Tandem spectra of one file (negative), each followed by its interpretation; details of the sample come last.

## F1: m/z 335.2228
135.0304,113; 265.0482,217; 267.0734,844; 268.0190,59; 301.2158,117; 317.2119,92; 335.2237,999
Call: C20H31O4-; most likely C20H32O4 as [M-H]-. No structure assigned. The spectrum may be mixed. RT = 71 s Collision energy 25.

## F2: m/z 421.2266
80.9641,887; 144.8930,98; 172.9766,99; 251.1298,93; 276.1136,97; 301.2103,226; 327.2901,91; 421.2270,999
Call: Ion formula probably C20H37O7S-. RT = 81 s Collision energy 25.

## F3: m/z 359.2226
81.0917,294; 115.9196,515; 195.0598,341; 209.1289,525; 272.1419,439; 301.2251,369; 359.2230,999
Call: Ion formula probably C22H31O4-. This ion alone may not settle the call. RT = 73 s Collision energy 25.

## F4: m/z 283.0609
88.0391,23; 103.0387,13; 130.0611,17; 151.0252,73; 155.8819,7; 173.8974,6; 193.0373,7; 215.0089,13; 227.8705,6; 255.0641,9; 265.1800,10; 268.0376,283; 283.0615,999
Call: Tentative formulas, best first: C16H11O5- (29% of fragment height). The first would be C16H12O5 as [M-H]-. RT = 64 s Collision energy 25.

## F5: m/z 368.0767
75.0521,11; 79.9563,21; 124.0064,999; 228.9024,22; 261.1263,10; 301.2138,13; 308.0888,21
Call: Unknown. RT = 61 s Collision energy 25.

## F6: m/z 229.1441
99.9249,62; 145.0612,145; 167.1432,102 (C11H19O- (CH2O3 lost)); 211.1342,179 (C12H19O3- (H2O lost)); 229.1438,999 (precursor)
Call: Ion formula probably C12H21O4-. RT = 72 s Collision energy 25.
Ranked candidates for C12H22O4 [M-H]-: Dodecanedioic acid, O=C(O)CCCCCCCCCCC(=O)O, p=0.41; other, p=0.59

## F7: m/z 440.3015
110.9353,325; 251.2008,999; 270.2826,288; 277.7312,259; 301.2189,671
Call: Ion formula probably C24H42NO6-. This ion alone may not settle the call. RT = 82 s Collision energy 25.

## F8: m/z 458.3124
76.8810,30; 144.8879,33; 269.2121,999 (C16H29O3- (C8H15NO4 lost)); 349.7042,26
Call: Tentatively the lipid CAR 16:1;O (C23H43NO5, [M+HCOO]-). RT = 81 s Collision energy 25.

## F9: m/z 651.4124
119.1306,203; 343.9303,235; 605.4066,999 (C35H57O8- (CH2O2 lost)); 608.5760,219
Call: Ion formula probably C36H59O10-. RT = 74 s Collision energy 25.

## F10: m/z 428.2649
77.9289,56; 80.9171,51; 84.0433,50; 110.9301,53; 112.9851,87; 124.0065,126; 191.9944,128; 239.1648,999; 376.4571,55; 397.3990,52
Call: Tentative formulas, best first: C22H38NO7- (30% of fragment height). RT = 69 s Collision energy 25.

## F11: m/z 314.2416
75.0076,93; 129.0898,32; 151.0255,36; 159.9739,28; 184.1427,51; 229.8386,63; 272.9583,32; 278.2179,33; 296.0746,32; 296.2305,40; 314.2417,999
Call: Ion formula probably C18H33O4-. The selected precursor is its M+1 isotope peak. RT = 76 s Collision energy 25.

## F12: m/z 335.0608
112.9846,26; 124.0060,16; 135.0303,101; 196.0433,10; 265.0491,24; 267.0732,999 (C10H11N4O5- (CHNaO2 lost)); 297.1127,40
Call: C11H12N4NaO7-; most likely C10H12N4O5 as [M-H+HCOONa]-. No structure assigned. This ion alone may not settle the call. RT = 61 s Collision energy 25.

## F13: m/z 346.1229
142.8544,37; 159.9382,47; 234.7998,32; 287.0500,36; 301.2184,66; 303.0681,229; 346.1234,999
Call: Mass differences fit C3H9N to 287.0500. Tentative formulas, best first: C17H20N3O3S- (44% of fragment height). RT = 67 s Collision energy 25.

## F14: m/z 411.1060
77.0701,34; 112.9845,999 (C2F3O2-); 124.0062,65; 165.9549,34; 228.9779,59; 302.0614,46; 411.1055,67 (precursor)
Call: [M+CF3COO]- of C18H18O4; best candidate, uncertain: Enterolactone, O=C1OCC(Cc2cccc(O)c2)C1Cc1cccc(O)c1. This ion alone may not settle the call. RT = 63 s Collision energy 25.

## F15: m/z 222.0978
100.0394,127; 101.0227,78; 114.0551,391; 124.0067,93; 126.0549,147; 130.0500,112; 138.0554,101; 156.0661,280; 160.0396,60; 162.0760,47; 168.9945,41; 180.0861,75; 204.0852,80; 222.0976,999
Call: Mass differences fit C2H2O to 180.0861, C2H4O2 to 162.0760. RT = 62 s Collision energy 25.

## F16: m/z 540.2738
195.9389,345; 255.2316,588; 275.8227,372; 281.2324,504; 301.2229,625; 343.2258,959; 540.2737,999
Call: Composition C27H43NO8P-; not identified further. This scan alone may not settle the call. RT = 79 s Collision energy 25.

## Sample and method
Organism: Mus musculus
MS platform: Thermo Q Exactive Plus Orbitrap
Material: liver
Method: negative mode, reversed phase C18
Time: 3 h NAC
Genotype: wild type
Treatment: 24 h fasting then N-acetylcysteine
Sample: chromatography: Reversed phase; ACQUITY UPLC CSH C18 (100 x 2.1mm,1.7um)
Project: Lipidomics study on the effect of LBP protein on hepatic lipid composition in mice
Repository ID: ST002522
